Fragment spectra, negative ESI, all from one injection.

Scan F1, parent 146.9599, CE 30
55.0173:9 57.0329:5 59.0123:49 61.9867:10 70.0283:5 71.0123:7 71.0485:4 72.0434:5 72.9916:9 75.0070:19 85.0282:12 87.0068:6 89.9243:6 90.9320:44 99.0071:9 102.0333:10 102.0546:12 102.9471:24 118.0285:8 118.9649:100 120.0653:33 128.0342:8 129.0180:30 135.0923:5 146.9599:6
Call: Losses from the precursor: CO to 118.9649. Fragments with one fitting formula: 72.9916 C2HO3-. No confident formula. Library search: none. The spectrum may be mixed. RT 4.7 min.

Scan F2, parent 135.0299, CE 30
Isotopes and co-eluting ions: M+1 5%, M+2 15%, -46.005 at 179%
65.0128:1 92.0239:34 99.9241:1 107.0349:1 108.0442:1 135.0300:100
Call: The ion is C5H3N4O-. Class: Imidazopyrimidines. A better scan would help confirm this. RT 4.8 min.
Assigned peaks: 92.0239 C4H2N3-; 107.0349 C4H3N4-; 135.0300 C5H3N4O- (precursor)

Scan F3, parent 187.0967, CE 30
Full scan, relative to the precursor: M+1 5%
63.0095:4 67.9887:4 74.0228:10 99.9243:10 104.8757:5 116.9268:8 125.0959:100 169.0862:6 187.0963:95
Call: Tentatively Azelaic acid, O=C(O)CCCCCCCC(=O)O or a related isomer (C9H16O4, [M-H]-). Class: Fatty Acyls. RT 4.9 min.
Assigned peaks: 125.0959 C8H13O-; 169.0862 C9H13O3-; 187.0963 C9H15O4- (precursor)
Chance of each structure for C9H16O4 [M-H]-: 0.30 Azelaic acid, O=C(O)CCCCCCCC(=O)O; 0.10 3,4-dimethylheptanedioic acid, CC(CCC(=O)O)C(C)CC(=O)O; 0.03 3,5-dimethylheptanedioic acid, CC(CC(=O)O)CC(C)CC(=O)O; 0.57 something else

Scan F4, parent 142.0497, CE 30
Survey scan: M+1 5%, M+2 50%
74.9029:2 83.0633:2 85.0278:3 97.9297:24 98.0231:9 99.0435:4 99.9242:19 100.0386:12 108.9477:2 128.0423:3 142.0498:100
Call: Ion C6H8NO3-, likely [M-H]- of C6H9NO3; structure open. RT 4.9 min.

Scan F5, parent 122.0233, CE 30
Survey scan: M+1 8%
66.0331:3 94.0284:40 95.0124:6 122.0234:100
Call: Ion C6H4NO2-, likely [M-H]- of C6H5NO2; structure open. RT 4.8 min.
Assigned peaks: 66.0331 C4H4N-; 94.0284 C5H4NO-; 95.0124 C5H3O2-; 122.0234 C6H4NO2- (precursor)

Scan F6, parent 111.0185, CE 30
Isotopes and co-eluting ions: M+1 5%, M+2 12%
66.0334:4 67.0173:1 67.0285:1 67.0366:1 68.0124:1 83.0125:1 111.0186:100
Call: Ion C4H3N2O2-, likely [M-H]- of C4H4N2O2; structure open. RT 4.9 min.

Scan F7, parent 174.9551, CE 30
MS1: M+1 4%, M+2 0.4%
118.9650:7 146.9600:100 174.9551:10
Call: Likely calcium adduct ion: CaC3H3O6-. RT 4.9 min.

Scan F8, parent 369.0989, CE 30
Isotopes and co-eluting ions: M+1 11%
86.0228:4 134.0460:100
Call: Tentatively s-adenosyl-l-cysteine, Nc1ncnc2c1ncn2C1OC(CSCC(N)C(=O)O)C(O)C1O (C13H18N6O5S, [M-H]-). A better scan would help confirm this. RT 4.8 min.
Chance of each structure for C13H18N6O5S [M-H]-: 0.54 s-adenosyl-l-cysteine, Nc1ncnc2c1ncn2C1OC(CSCC(N)C(=O)O)C(O)C1O; 0.46 something else

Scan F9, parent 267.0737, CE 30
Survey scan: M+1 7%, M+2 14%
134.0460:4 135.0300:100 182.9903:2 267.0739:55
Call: Losses from the precursor: C5H8O4 to 135.0300. Tentative formulas, best first: C8H16N2O6P-, score 0.28; C10H11N4O5-, score 0.20. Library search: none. RT 4.9 min.

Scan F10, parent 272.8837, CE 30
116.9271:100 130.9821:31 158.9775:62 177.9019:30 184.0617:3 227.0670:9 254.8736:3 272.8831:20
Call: Reads as inorganic or metal-containing ion. The spectrum may be mixed. RT 4.8 min.

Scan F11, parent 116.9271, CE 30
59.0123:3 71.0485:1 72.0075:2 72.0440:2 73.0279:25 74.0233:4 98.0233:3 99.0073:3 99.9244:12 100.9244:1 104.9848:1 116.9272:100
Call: No confident formula. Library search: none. RT 4.8 min.

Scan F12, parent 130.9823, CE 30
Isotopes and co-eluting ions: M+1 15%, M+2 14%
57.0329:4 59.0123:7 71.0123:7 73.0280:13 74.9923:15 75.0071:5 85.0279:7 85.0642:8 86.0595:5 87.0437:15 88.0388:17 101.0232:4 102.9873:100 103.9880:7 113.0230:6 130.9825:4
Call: Losses from the precursor: CO to 102.9873. No confident formula. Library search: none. RT 4.8 min.

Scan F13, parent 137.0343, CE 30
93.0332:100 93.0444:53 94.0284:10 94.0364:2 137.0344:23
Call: Ion C6H5N2O2-, likely [M-H]- of C6H6N2O2; structure open. The spectrum may be mixed. RT 4.9 min.

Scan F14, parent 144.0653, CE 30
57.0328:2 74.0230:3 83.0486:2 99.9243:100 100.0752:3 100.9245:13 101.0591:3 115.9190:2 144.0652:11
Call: The ion is C6H10NO3-. Much of the strong signal is not assigned to this ion. The spectrum may be mixed. RT 4.9 min.

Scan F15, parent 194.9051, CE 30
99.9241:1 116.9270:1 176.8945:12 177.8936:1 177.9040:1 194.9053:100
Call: Reads as inorganic or metal-containing ion. RT 4.9 min.

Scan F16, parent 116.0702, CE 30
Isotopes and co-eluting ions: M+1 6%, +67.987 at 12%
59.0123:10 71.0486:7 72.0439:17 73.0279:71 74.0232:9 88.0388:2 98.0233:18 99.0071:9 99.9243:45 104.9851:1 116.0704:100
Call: Ion C5H10NO2-, likely [M-H]- of C5H11NO2; structure open. Class: Carboxylic acids and derivatives. RT 4.9 min.
Assigned peaks: 59.0123 C2H3O2-; 71.0486 C4H7O-; 72.0439 C3H6NO-; 73.0279 C3H5O2-; 74.0232 C2H4NO2-; 116.0704 C5H10NO2- (precursor)
Chance of each structure for C5H11NO2 [M-H]-: 0.09 3-amino-2-methylbutanoic acid, CC(N)C(C)C(=O)O; 0.03 2-methyl-3-(methylamino)propanoic acid, CNCC(C)C(=O)O; 0.88 something else

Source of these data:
Sample origin: Mus musculus
Instrument: Thermo Q Exactive Orbitrap
Run details: material: kidney; strain: C57BL/6; method: negative mode; time: day 21 after surgery; treatment: sham surgery
Project: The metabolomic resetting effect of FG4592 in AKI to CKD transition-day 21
